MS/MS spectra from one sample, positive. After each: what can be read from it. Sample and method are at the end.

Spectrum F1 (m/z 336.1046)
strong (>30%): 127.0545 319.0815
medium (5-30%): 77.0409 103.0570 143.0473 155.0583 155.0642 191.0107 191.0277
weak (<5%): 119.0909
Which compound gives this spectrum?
Fragments with one fitting formula: 127.0545 C10H7+. Ranked ion formulas (unconfirmed): C12H22N3O4S2+ 0.44. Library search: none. It comes off at 374 s.

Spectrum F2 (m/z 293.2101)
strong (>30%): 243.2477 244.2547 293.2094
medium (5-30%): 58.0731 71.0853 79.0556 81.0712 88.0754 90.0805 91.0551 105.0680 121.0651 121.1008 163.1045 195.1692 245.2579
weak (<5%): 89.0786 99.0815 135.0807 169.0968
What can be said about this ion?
Fragments with one fitting formula: 91.0551 C7H7+, 88.0754 C4H10NO+, 81.0712 C6H9+, 79.0556 C6H7+, 71.0853 C5H11+. Commonly read as 91.0551 (benzyl or tropylium), though other structures fit. No formula scored well. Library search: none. It comes off at 355 s.

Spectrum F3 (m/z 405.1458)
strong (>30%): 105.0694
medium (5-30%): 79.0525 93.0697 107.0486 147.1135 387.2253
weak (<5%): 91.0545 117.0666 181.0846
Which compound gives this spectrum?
Ranked ion formulas (unconfirmed): C23H21N2O5+ 0.17; C21H22N2NaO5+ 0.12. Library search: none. It comes off at 381 s.

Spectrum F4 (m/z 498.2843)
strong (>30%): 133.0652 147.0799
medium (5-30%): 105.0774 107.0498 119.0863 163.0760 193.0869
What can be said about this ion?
Ion formula probably C29H40NO6+. (p = 0.51). It comes off at 400 s.
Peak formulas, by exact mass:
107.0498 C7H7O+
119.0863 C9H11+
133.0652 C9H9O+
147.0799 C10H11O+
163.0760 C10H11O2+
193.0869 C11H13O3+

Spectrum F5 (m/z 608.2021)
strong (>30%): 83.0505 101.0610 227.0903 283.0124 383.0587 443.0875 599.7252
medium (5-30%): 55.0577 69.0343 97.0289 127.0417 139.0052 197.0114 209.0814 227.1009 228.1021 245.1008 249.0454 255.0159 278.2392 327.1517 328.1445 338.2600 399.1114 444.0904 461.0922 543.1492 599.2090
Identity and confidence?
Fragments with one fitting formula: 101.0610 C5H9O2+, 83.0505 C5H7O+. No formula scored well. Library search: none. It comes off at 390 s.

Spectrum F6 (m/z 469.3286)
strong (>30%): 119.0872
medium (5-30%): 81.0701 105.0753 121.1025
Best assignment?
Ion formula probably C28H46NaO4+. (p = 0.52). It comes off at 380 s.
Peak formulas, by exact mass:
81.0701 C6H9+
119.0872 C9H11+
121.1025 C9H13+

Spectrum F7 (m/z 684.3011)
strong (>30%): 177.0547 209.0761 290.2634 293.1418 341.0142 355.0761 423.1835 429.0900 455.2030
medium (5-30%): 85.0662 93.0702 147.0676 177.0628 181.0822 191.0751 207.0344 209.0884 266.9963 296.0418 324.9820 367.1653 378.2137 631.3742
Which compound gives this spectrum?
Fragments with one fitting formula: 93.0702 C7H9+, 85.0662 C5H9O+. No formula scored well. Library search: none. It comes off at 354 s.

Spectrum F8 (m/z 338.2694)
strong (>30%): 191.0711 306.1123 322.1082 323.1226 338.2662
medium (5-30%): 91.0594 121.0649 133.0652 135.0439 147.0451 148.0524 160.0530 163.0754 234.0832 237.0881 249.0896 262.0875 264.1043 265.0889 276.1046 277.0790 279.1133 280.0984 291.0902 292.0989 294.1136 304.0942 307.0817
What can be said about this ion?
Ion formula probably C20H36NO3+. This scan alone may not settle the call. It comes off at 358 s.

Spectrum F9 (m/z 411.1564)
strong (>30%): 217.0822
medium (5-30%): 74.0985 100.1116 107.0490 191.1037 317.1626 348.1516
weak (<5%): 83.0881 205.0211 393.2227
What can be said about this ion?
Ion formula probably C22H28KO5+. Another ion of the same compound would help confirm this. (p = 0.52). It comes off at 353 s.
Peak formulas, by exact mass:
107.0490 C7H7O+
217.0822 C8H18KO4+

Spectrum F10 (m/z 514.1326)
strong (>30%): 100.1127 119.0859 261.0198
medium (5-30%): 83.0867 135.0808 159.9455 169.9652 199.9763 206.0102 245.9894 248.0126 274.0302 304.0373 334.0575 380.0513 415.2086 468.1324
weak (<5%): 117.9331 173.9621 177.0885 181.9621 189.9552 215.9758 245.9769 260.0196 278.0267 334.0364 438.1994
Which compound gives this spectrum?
Fragments with one fitting formula: 119.0859 C9H11+, 100.1127 C6H14N+, 83.0867 C6H11+. Ranked ion formulas (unconfirmed): C17H28N3O13S+ 0.10. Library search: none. It comes off at 362 s.

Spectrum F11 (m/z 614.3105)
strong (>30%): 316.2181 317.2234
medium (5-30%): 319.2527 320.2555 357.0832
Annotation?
Ranked ion formulas (unconfirmed): C30H49NO10P+ 0.19; C37H44NO7+ 0.14. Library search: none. It comes off at 400 s.

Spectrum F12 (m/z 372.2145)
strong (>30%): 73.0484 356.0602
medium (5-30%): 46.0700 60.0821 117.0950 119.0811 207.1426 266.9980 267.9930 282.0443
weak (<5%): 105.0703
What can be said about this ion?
Ion formula probably C22H30NO4+. Another ion of the same compound would help confirm this. Much of the strong signal is not assigned to this ion. It comes off at 349 s.

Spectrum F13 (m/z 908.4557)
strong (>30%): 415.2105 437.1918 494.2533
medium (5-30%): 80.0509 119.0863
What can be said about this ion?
Fragments with one fitting formula: 119.0863 C9H11+, 80.0509 C5H6N+. No formula scored well. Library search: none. It comes off at 360 s.

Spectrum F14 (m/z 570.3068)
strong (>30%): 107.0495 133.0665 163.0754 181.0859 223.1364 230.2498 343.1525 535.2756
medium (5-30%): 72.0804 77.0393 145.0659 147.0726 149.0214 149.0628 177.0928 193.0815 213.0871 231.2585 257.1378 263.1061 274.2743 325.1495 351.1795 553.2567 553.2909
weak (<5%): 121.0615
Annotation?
Fragments with one fitting formula: 77.0393 C6H5+, 72.0804 C4H10N+. No formula scored well. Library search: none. It comes off at 350 s.

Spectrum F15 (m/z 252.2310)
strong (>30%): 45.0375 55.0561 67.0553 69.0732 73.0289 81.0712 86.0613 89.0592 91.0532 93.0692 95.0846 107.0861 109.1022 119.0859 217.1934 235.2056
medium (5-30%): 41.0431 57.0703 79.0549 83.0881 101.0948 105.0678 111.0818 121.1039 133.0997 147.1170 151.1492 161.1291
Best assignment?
A weak lead: FA 16:2 amide, C16H29NO, [M+H]+. (p = 0.51). It comes off at 358 s.
Peak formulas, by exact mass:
57.0703 C4H9+
67.0553 C5H7+
79.0549 C6H7+
81.0712 C6H9+
86.0613 C4H8NO+
91.0532 C7H7+
93.0692 C7H9+
95.0846 C7H11+
101.0948 C6H13O+
107.0861 C8H11+
109.1022 C8H13+
111.0818 C7H11O+
119.0859 C9H11+
151.1492 C11H19+
217.1934 C16H25+ loss of H2O + NH3
235.2056 C16H27O+ loss of NH3

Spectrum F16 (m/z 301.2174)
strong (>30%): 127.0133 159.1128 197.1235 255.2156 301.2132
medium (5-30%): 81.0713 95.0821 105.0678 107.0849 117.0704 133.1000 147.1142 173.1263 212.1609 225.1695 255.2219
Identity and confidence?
Fragments with one fitting formula: 117.0704 C9H9+, 81.0713 C6H9+. No formula scored well. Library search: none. It comes off at 387 s.

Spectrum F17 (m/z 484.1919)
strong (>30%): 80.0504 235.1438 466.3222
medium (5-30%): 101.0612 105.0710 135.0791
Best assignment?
Fragments with one fitting formula: 105.0710 C8H9+, 101.0612 C5H9O2+, 80.0504 C5H6N+. No formula scored well. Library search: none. It comes off at 380 s.

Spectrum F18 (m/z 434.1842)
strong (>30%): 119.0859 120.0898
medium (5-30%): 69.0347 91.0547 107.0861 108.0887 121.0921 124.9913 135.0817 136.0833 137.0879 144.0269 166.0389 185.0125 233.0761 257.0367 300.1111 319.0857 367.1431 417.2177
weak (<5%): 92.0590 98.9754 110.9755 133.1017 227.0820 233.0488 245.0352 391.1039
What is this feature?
Fragments with one fitting formula: 119.0859 C9H11+, 107.0861 C8H11+, 91.0547 C7H7+, 69.0347 C4H5O+. No formula scored well. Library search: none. It comes off at 360 s.

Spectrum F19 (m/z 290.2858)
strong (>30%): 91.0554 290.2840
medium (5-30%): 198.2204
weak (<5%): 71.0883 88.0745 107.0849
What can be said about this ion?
[M]+ of C20H36N; probably benzyl-dimethyl-undecylazanium, CCCCCCCCCCC[N+](C)(C)Cc1ccccc1 or a near isomer. (p = 0.74). It comes off at 385 s.
Structure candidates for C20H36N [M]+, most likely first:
benzyl-dimethyl-undecylazanium, CCCCCCCCCCC[N+](C)(C)Cc1ccccc1 (0.74)
none of these (0.26)
Peak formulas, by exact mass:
91.0554 C7H7+
198.2204 C13H28N+ loss of C7H8
290.2840 C20H36N+ precursor

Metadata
Source given for the study: unidentified soil organisms
Instrument: TripleTOF 5600
Material: soil
Method: positive mode, TripleTOF 5600
Dataset: Nitrogen deposition soil samples
MassIVE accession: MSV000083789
